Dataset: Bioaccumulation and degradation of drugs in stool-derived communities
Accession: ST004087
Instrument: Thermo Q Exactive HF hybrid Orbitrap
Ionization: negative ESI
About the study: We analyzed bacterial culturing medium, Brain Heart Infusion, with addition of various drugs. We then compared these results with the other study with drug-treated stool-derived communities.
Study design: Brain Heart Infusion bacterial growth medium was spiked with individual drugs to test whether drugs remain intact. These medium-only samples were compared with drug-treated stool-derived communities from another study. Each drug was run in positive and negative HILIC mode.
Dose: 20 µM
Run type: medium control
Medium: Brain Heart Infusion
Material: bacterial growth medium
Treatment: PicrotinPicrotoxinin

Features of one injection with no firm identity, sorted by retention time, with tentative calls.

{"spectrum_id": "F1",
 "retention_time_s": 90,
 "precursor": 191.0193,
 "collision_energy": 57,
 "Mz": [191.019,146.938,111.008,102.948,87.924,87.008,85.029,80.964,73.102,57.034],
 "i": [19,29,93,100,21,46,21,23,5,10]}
[M-H]- of C6H8O7, probably Citric acid, O=C(O)CC(O)(CC(=O)O)C(=O)O. The spectrum may be mixed.

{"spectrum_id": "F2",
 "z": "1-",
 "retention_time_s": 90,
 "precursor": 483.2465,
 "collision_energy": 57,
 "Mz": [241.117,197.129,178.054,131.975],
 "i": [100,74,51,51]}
C22H35N4O8-; most likely C11H18N2O4 as [2M-H]-. No structure assigned. This ion alone may not settle the call.
Peak formulas, by exact mass: 241.117 = C11H17N2O4- | 197.129 = C10H17N2O2-

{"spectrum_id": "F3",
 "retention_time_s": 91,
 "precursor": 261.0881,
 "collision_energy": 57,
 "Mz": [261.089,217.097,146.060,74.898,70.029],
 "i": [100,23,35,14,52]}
[M-H]- of C13H14N2O4; a weak lead is O=C(O)CC1NC(=O)C(Cc2ccccc2)NC1=O or something close to it. Class: Carboxylic acids and derivatives.
Structure candidates for C13H14N2O4 [M-H]-, most likely first: O=C(O)CC1NC(=O)C(Cc2ccccc2)NC1=O: 0.64 | 6-amino-3-benzyl-1,4-oxazocane-2,5,8-trione, NC1CC(=O)OC(=O)C(Cc2ccccc2)NC1=O: 0.05 | other: 0.31
Peak formulas, by exact mass: 261.089 = precursor | 217.097 = C12H13N2O2- loss of CO2 | 146.060 = C9H8NO- | 70.029 = C3H4NO-

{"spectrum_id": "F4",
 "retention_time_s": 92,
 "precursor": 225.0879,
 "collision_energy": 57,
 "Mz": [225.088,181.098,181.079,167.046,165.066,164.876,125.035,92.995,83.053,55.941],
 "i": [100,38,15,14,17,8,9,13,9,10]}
Composition C10H13N2O4-; not identified further. A better scan would help confirm this.
Peak formulas, by exact mass: 225.088 = precursor | 181.098 = C9H13N2O2- loss of CO2 | 167.046 = C7H7N2O3- loss of C3H6O | 165.066 = C8H9N2O2- loss of C2H4O2 | 125.035 = C5H5N2O2-

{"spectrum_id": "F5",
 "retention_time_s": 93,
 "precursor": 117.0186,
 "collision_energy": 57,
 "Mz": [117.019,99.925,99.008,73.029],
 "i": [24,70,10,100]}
[M-H]- of C4H6O4, probably Succinic acid, O=C(O)CCC(=O)O.
Structure candidates for C4H6O4 [M-H]-, most likely first: Succinic acid, O=C(O)CCC(=O)O: 0.75 | other: 0.25
Peak formulas, by exact mass: 117.019 = precursor | 99.008 = C4H3O3- loss of H2O | 73.029 = C3H5O2- loss of CO2

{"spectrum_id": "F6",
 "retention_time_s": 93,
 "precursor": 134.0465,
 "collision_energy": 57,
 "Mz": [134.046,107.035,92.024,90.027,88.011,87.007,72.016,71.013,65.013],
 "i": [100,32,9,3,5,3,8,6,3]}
Composition C5H4N5-; not identified further. A better scan would help confirm this. The spectrum may be mixed.
Peak formulas, by exact mass: 134.046 = precursor | 107.035 = C4H3N4- loss of HCN | 92.024 = C4H2N3- loss of CH2N2 | 65.013 = C3HN2- loss of C2H3N3

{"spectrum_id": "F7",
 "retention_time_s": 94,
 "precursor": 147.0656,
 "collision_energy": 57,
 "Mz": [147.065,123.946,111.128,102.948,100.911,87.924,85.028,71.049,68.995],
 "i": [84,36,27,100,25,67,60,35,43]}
Composition C6H11O4-; not identified further. A better scan would help confirm this. Much of the strong signal is not assigned to this ion. The spectrum may be mixed.

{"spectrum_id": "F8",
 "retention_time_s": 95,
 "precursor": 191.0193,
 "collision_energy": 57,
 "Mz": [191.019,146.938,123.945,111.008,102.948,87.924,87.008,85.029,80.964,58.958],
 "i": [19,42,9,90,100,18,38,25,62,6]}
[M-H]- of C6H8O7, probably Citric acid, O=C(O)CC(O)(CC(=O)O)C(=O)O. Much of the strong signal is not assigned to this ion. The spectrum may be mixed.

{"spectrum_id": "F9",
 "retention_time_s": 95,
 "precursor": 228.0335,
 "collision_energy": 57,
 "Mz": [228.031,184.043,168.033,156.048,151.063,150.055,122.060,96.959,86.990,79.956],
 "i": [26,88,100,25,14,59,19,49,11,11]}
C9H10NO4S-; most likely C9H11NO4S as [M-H]-. No structure assigned.
Peak formulas, by exact mass: 228.031 = precursor | 184.043 = C8H10NO2S- loss of CO2 | 156.048 = C7H10NOS- loss of C2O3 | 150.055 = C8H8NO2- loss of CH2O2S | 122.060 = C7H8NO- | 96.959 = HO4S- | 86.990 = C3H3OS-

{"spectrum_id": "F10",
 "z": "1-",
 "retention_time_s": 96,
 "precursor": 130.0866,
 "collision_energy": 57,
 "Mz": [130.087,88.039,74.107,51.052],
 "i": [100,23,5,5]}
C6H12NO2-; most likely C6H13NO2 as [M-H]-. No structure assigned.
Structure candidates for C6H13NO2 [M-H]-, most likely first: 2-[methyl(propan-2-yl)amino]acetic acid, CC(C)N(C)CC(=O)O: 0.13 | other: 0.87
Peak formulas, by exact mass: 130.087 = precursor | 88.039 = C3H6NO2- loss of C3H6

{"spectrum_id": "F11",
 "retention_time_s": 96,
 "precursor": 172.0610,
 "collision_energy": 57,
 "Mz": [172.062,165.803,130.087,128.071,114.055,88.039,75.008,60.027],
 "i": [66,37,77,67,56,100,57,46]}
C7H10NO4-; most likely C7H11NO4 as [M-H]-. No structure assigned.
Structure candidates for C7H11NO4 [M-H]-, most likely first: 5-carboxymethylproline, O=C(O)CC1CCC(C(=O)O)N1: 0.14 | 2-(3-oxobutanoylamino)propanoic acid, CC(=O)CC(=O)NC(C)C(=O)O: 0.04 | other: 0.82
Peak formulas, by exact mass: 172.062 = precursor | 128.071 = C6H10NO2- loss of CO2 | 114.055 = C5H8NO2- loss of C2H2O2 | 88.039 = C3H6NO2- loss of C4H4O2 | 75.008 = C2H3O3- loss of C5H7NO

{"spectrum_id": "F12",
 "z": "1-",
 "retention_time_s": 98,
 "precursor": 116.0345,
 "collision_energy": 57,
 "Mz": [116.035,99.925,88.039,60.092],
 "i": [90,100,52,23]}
Composition C4H6NO3-; not identified further. A better scan would help confirm this.

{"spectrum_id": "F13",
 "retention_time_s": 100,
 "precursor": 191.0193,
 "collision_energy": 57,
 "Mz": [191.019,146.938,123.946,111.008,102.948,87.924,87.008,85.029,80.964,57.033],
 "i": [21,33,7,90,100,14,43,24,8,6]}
[M-H]- of C6H8O7, probably Citric acid, O=C(O)CC(O)(CC(=O)O)C(=O)O. Class: Carboxylic acids and derivatives.
Structure candidates for C6H8O7 [M-H]-, most likely first: Citric acid, O=C(O)CC(O)(CC(=O)O)C(=O)O: 0.87 | other: 0.13
Peak formulas, by exact mass: 191.019 = precursor | 111.008 = C5H3O3- loss of CH4O4 | 87.008 = C3H3O3- | 85.029 = C4H5O2- | 57.033 = C3H5O-

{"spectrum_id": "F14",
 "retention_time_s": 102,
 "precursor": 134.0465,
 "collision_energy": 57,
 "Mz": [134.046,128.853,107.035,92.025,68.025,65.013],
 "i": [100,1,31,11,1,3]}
[M-H]- of C5H5N5; best candidate, uncertain: Adenine, Nc1nc[nH]c2ncnc1-2. A better scan would help confirm this.
Structure candidates for C5H5N5 [M-H]-, most likely first: Adenine, Nc1nc[nH]c2ncnc1-2: 0.61 | other: 0.39
Peak formulas, by exact mass: 134.046 = precursor | 107.035 = C4H3N4- loss of HCN | 92.025 = C4H2N3- loss of CH2N2 | 65.013 = C3HN2- loss of C2H3N3

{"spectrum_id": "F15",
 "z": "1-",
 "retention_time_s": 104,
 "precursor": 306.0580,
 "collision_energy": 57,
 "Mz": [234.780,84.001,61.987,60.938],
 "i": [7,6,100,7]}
Likely inorganic or metal-containing ion.

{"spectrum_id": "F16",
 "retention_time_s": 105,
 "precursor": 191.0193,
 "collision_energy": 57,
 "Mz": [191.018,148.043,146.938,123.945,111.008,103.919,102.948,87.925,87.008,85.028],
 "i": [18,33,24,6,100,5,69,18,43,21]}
[M-H]- of C6H8O7, probably Citric acid, O=C(O)CC(O)(CC(=O)O)C(=O)O. Class: Carboxylic acids and derivatives. The spectrum may be mixed.
Structure candidates for C6H8O7 [M-H]-, most likely first: Citric acid, O=C(O)CC(O)(CC(=O)O)C(=O)O: 0.86 | other: 0.14
Peak formulas, by exact mass: 191.018 = precursor | 111.008 = C5H3O3- loss of CH4O4 | 87.008 = C3H3O3- | 85.028 = C4H5O2-

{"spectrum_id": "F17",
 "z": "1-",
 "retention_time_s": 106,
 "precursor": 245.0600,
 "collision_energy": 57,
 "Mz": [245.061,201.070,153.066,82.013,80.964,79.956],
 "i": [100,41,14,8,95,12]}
Losses from the precursor: CO2 to 201.070. Formula candidates: C9H13N2O4S- (score 0.84, explains 100%). If right, neutral C9H14N2O4S, [M-H]-. Under C9H13N2O4S-: main product ions: 201.070 C8H13N2O2S-, 153.066 C7H9N2O2-, 80.964 HO3S-.

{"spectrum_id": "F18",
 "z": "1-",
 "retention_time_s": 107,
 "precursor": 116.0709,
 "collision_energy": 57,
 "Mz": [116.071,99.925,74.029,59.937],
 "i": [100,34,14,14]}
Ion formula probably C5H10NO2-. The spectrum may be mixed.

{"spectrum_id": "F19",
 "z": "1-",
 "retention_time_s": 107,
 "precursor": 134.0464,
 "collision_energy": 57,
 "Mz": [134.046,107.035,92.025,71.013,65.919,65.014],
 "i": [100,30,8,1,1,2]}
[M-H]- of C5H5N5, probably Adenine, Nc1nc[nH]c2ncnc1-2. A better scan would help confirm this.
Structure candidates for C5H5N5 [M-H]-, most likely first: Adenine, Nc1nc[nH]c2ncnc1-2: 0.87 | other: 0.13
Peak formulas, by exact mass: 134.046 = precursor | 107.035 = C4H3N4- loss of HCN | 92.025 = C4H2N3- loss of CH2N2 | 65.014 = C3HN2- loss of C2H3N3

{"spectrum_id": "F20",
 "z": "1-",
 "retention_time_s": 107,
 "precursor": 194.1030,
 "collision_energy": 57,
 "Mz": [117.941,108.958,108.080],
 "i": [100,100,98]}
Ion formula probably C7H16NO5-.

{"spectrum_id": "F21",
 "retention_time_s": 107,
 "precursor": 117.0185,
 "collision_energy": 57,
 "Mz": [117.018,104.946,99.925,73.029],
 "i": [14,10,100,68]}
Ion formula probably C4H5O4-.

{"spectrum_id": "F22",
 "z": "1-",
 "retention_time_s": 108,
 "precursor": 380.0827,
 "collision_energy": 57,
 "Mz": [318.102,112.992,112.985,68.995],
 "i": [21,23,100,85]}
[M+CF3COO]- of C10H13N5O4, probably Adenosine, Nc1ncnc2c1ncn2C1OC(CO)C(O)C1O. This ion alone may not settle the call.
Peak formulas, by exact mass: 112.985 = C2F3O2- | 68.995 = CF3-

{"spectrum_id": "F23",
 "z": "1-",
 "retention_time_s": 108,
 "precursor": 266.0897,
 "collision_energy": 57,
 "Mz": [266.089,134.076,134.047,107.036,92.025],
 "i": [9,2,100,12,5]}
[M-H]- of C10H13N5O4, probably Adenosine, Nc1ncnc2c1ncn2C1OC(CO)C(O)C1O.
Structure candidates for C10H13N5O4 [M-H]-, most likely first: Adenosine, Nc1ncnc2c1ncn2C1OC(CO)C(O)C1O: 0.78 | other: 0.22
Peak formulas, by exact mass: 266.089 = precursor | 134.047 = C5H4N5- deprotonated adenine | 92.025 = C4H2N3-

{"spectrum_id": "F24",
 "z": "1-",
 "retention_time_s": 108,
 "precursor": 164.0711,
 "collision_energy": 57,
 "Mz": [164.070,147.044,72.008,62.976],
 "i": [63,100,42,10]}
C9H10NO2-; most likely C9H11NO2 as [M-H]-. No structure assigned.
Structure candidates for C9H11NO2 [M-H]-, most likely first: Phenylalanine, NC(Cc1ccccc1)C(=O)O: 0.30 | other: 0.70
Peak formulas, by exact mass: 164.070 = precursor | 147.044 = C9H7O2- loss of NH3 | 72.008 = C2H2NO2- loss of C7H8

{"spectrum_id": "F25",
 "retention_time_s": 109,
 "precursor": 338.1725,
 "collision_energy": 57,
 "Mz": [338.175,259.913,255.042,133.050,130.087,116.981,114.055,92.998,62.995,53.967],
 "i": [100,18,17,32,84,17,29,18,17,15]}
Formula candidates: C14H29NO6P- (score 0.61, explains 73%); C16H24N3O5- (score 0.36, explains 73%). If right, neutral C14H30NO6P, [M-H]-. Under C14H29NO6P-: main product ions: 130.087 C6H12NO2-, 114.055 C5H8NO2-.

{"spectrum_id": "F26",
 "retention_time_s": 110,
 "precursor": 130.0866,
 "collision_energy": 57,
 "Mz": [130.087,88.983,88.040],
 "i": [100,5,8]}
Ion formula probably C6H12NO2-. A better scan would help confirm this.
Peak formulas, by exact mass: 130.087 = precursor | 88.040 = C3H6NO2- loss of C3H6

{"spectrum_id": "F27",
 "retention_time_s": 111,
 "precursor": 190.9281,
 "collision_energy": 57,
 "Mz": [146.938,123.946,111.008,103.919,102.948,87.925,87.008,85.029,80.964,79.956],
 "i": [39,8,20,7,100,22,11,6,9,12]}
Likely inorganic or metal-containing ion.

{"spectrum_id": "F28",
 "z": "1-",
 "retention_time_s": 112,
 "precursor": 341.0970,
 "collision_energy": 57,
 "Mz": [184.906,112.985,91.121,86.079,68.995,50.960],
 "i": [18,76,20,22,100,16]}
[M+CF3COO]- of C10H16N2O4; a weak lead is Pyroglutamylvaline, CC(C)C(NC(=O)C1CCC(=O)N1)C(=O)O or something close to it. Class: Carboxylic acids and derivatives. This ion alone may not settle the call.
Peak formulas, by exact mass: 112.985 = C2F3O2- | 68.995 = CF3-

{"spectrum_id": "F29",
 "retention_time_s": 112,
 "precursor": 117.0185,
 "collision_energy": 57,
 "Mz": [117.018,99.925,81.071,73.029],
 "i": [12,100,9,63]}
Ion formula probably C4H5O4-.

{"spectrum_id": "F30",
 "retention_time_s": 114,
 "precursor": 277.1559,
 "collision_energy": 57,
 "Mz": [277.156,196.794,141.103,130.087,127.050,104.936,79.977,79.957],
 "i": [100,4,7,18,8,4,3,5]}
[M-H]- of C15H22N2O3; a weak lead is H-Phe-Leu-OH, CC(C)CC(NC(=O)C(N)Cc1ccccc1)C(=O)O or something close to it. Class: Carboxylic acids and derivatives.
Structure candidates for C15H22N2O3 [M-H]-, most likely first: H-Phe-Leu-OH, CC(C)CC(NC(=O)C(N)Cc1ccccc1)C(=O)O: 0.14 | Phenylalanylisoleucine, CCC(C)C(NC(=O)C(N)Cc1ccccc1)C(=O)O: 0.13 | other: 0.73
Peak formulas, by exact mass: 277.156 = precursor | 141.103 = C7H13N2O- | 130.087 = C6H12NO2- | 127.050 = C5H7N2O2-

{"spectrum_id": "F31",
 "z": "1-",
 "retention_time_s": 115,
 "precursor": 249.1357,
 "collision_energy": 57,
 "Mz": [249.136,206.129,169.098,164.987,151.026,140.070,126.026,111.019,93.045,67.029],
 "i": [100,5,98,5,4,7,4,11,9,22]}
[M-H]- of C12H18N4O2; a weak lead is Cyclo(histidyl-leucyl), CC(C)CC1NC(=O)C(Cc2cnc[nH]2)NC1=O or something close to it. Class: Carboxylic acids and derivatives.
Structure candidates for C12H18N4O2 [M-H]-, most likely first: Cyclo(histidyl-leucyl), CC(C)CC1NC(=O)C(Cc2cnc[nH]2)NC1=O: 0.65 | other: 0.35
Peak formulas, by exact mass: 249.136 = precursor | 206.129 = C11H16N3O- loss of HNCO | 169.098 = C8H13N2O2- loss of C4H4N2 | 151.026 = C5H3N4O2- loss of C7H14 | 140.070 = C7H10NO2- | 111.019 = C4H3N2O2- | 93.045 = C5H5N2- | 67.029 = C3H3N2-

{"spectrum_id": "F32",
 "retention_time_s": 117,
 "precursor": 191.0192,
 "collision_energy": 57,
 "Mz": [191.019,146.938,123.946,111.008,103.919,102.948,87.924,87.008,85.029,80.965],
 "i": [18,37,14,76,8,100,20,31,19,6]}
Composition C6H7O7-; not identified further. Much of the strong signal is not assigned to this ion. The spectrum may be mixed.

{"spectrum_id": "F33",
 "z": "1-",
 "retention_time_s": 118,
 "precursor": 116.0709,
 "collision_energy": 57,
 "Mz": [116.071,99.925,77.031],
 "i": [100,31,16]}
Composition C5H10NO2-; not identified further. A better scan would help confirm this.

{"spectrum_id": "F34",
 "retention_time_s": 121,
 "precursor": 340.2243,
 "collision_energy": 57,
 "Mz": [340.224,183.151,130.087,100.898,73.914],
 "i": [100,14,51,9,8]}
Ion formula probably C17H30N3O4-.
Structure candidates for C17H31N3O4 [M-H]-, most likely first: diprotin A, CCC(C)C(N)C(=O)N1CCCC1C(=O)NC(C(=O)O)C(C)CC: 0.30 | other: 0.70
Peak formulas, by exact mass: 340.224 = precursor | 130.087 = C6H12NO2-
